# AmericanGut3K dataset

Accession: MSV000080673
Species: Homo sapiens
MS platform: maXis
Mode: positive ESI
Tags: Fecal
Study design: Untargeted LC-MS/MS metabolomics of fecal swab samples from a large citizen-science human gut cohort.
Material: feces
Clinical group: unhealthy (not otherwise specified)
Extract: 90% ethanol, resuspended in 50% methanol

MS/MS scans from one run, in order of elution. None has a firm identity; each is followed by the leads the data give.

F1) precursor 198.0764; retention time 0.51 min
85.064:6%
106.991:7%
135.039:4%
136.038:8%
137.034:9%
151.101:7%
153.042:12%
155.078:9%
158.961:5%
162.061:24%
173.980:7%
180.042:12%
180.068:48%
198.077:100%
Ion formula probably C9H12NO4+.

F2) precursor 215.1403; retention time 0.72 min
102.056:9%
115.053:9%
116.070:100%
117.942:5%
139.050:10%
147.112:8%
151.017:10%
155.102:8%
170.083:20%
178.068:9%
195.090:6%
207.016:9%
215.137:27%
C10H19N2O3+; most likely C10H18N2O3 as [M+H]+. No structure assigned. This scan alone may not settle the call.
Fragment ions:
m/z 116.070 C5H10NO2+ (C5H9NO lost)
m/z 215.137 precursor

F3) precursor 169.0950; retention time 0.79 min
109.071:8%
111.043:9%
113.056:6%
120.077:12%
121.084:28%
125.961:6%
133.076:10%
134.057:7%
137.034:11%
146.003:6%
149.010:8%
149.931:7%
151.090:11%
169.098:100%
Mass differences fit H2O + NH3 to 134.057.

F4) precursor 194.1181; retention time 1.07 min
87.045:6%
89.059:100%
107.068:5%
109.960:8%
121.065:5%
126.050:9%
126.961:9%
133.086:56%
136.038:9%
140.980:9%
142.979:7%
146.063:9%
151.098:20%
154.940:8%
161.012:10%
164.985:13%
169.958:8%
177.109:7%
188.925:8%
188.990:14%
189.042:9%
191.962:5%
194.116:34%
Ion formula probably C11H16NO2+.
Fragment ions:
m/z 87.045 C4H7O2+ (C7H9N lost)
m/z 121.065 C8H9O+ (C3H7NO lost)
m/z 151.098 C9H13NO+•
m/z 194.116 precursor

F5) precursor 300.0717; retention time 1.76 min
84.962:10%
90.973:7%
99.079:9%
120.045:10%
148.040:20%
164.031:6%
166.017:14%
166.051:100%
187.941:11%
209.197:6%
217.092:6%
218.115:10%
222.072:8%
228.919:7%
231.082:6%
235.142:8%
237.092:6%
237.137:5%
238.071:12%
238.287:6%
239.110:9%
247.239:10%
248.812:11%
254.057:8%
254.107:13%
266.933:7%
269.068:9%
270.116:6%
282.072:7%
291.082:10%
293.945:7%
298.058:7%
Ion formula probably C12H14NO8+.

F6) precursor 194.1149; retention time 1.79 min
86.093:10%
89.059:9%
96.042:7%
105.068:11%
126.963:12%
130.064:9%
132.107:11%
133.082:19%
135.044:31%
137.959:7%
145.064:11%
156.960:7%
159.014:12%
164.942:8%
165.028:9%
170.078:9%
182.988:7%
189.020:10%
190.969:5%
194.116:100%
Ion formula probably C9H17NNaO2+. This scan alone may not settle the call.

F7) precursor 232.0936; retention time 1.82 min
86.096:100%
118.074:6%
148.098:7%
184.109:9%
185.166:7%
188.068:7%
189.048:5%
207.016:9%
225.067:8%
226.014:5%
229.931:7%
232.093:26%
Small ions: 148.098 C6H14NO3+, 86.096 C5H12N+. Commonly read as 86.096 (leucine or isoleucine immonium), though other structures fit.

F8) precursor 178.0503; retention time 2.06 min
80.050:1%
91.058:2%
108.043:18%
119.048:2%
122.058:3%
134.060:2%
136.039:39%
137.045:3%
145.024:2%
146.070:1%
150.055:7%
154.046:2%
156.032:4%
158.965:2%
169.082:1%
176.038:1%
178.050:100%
Composition C9H8NO3+; not identified further. This scan alone may not settle the call.
Possible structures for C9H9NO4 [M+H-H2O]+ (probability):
N-Acetyl Mesalazine, CC(=O)Nc1ccc(O)c(C(=O)O)c1 (0.30)
not listed (0.70)
Fragment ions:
m/z 134.060 C8H8NO+ (CO2 lost)
m/z 136.039 C7H6NO2+ (C2H2O lost)
m/z 150.055 C8H8NO2+ (CO lost)
m/z 178.050 precursor

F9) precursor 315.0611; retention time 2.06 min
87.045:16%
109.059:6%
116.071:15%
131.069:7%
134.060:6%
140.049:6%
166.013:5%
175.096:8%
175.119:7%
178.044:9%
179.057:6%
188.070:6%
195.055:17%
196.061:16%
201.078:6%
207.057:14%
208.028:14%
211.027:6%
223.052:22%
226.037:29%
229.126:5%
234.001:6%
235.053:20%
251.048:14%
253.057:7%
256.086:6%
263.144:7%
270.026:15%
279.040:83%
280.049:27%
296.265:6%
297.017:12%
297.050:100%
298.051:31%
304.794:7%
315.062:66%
Ion formula probably C15H11N2O6+.
Fragment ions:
m/z 140.049 C10H6N+ (C5H5NO6 lost)
m/z 166.013 C7H4NO4+ (C8H7NO2 lost)
m/z 195.055 C12H7N2O+ (C3H4O5 lost)
m/z 280.049 C15H8N2O4+•
m/z 297.050 C15H9N2O5+ (H2O lost)
m/z 315.062 precursor

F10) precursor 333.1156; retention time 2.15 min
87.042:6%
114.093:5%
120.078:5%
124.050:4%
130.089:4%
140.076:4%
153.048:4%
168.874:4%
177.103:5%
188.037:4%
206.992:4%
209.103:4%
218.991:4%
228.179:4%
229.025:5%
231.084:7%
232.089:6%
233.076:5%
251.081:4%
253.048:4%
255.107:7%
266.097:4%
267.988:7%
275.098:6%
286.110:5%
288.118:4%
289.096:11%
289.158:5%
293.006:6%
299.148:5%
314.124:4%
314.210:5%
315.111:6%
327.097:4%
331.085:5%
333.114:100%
Ion formula probably C12H22NaO9+. This scan alone may not settle the call.

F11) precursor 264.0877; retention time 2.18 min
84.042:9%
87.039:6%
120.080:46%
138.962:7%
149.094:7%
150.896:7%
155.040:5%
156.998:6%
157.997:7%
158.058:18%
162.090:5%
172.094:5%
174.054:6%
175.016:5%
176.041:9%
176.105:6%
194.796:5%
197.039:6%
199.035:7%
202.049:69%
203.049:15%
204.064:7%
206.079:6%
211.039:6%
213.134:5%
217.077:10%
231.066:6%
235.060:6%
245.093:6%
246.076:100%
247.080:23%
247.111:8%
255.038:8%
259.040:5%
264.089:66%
Mass differences fit H2O to 246.076. Ranked ion formulas (unconfirmed): C13H14NO5+, score 0.83. The first would be C13H13NO5 as [M+H]+. Under C13H14NO5+: peaks explained: 246.076 C13H12NO4+, 235.060 C12H11O5+, 211.039 C13H7O3+, 202.049 C11H8NO3+, 174.054 C10H8NO2+, 162.090 C10H12NO+, 120.080 C8H10N+.

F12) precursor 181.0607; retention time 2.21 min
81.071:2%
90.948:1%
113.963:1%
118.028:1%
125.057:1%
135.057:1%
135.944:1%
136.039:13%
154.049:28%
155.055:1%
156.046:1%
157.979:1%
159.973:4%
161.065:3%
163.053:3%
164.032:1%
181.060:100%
C8H9N2O3+; most likely C8H8N2O3 as [M+H]+. No structure assigned. This scan alone may not settle the call.
Fragment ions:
m/z 81.071 C6H9+ (C2N2O3 lost)
m/z 118.028 C7H4NO+ (CH5NO2 lost)
m/z 136.039 C7H6NO2+ (CH3NO lost)
m/z 154.049 C7H8NO3+ (HCN lost)
m/z 181.060 precursor

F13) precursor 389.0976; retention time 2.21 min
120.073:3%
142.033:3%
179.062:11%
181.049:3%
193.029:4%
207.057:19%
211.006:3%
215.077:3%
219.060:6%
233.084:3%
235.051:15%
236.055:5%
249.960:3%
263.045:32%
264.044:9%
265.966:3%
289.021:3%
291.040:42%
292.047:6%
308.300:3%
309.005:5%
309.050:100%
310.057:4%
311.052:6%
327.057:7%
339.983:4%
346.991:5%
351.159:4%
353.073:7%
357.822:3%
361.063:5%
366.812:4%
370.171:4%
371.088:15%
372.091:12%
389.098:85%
C18H17N2O8+; most likely C18H16N2O8 as [M+H]+. No structure assigned.
Fragment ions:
m/z 219.060 C7H11N2O6+ (C11H6O2 lost)
m/z 309.050 C16H9N2O5+ (C2H8O3 lost)
m/z 310.057 C13H12NO8+ (C5H5N lost)
m/z 371.088 C18H15N2O7+ (H2O lost)
m/z 389.098 precursor

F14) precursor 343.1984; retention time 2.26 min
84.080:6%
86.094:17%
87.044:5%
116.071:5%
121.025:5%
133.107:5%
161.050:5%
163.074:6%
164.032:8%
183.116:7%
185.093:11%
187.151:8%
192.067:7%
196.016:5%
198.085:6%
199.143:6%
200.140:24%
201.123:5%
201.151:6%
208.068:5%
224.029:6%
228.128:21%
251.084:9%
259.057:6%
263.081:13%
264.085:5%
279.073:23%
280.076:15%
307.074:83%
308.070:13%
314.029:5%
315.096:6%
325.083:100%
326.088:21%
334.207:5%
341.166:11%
Ion formula probably C15H27N4O5+. This scan alone may not settle the call. Some main peaks are unassigned, so the spectrum may be mixed.

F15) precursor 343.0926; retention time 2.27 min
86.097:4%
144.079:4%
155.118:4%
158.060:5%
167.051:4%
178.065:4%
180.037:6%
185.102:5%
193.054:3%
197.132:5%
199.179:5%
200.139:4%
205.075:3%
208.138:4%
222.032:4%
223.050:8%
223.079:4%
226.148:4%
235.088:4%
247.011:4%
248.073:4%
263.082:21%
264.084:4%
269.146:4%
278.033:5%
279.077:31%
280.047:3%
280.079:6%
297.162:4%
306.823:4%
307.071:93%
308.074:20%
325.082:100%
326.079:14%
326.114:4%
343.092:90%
C17H15N2O6+; most likely C17H14N2O6 as [M+H]+. No structure assigned.
Fragment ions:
m/z 158.060 C10H8NO+ (C7H7NO5 lost)
m/z 178.065 C13H8N+ (C4H7NO6 lost)
m/z 223.050 C13H7N2O2+ (C4H8O4 lost)
m/z 263.082 C16H11N2O2+ (CH4O4 lost)
m/z 279.077 C16H11N2O3+ (CH2O2 + H2O lost)
m/z 307.071 C17H11N2O4+ (2 H2O lost)
m/z 325.082 C17H13N2O5+ (H2O lost)
m/z 343.092 precursor

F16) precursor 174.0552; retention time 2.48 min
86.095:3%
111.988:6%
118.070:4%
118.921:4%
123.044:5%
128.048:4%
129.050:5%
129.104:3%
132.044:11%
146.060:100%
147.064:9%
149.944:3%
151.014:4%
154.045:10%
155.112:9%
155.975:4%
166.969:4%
Composition C10H8NO2+; not identified further. This scan alone may not settle the call.
Possible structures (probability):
N-Phenylmaleimide, O=C1C=CC(=O)N1c1ccccc1 as [M+H]+ (0.07)
(2-oxo-2,3-dihydro-1H-indol-3-yl)acetic acid, O=C(O)CC1C(O)=Nc2ccccc21 as [M+H-H2O]+ (0.05)
not listed (0.88)
Fragment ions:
m/z 132.044 C8H6NO+ (C2H2O lost)
m/z 146.060 C9H8NO+ (CO lost)
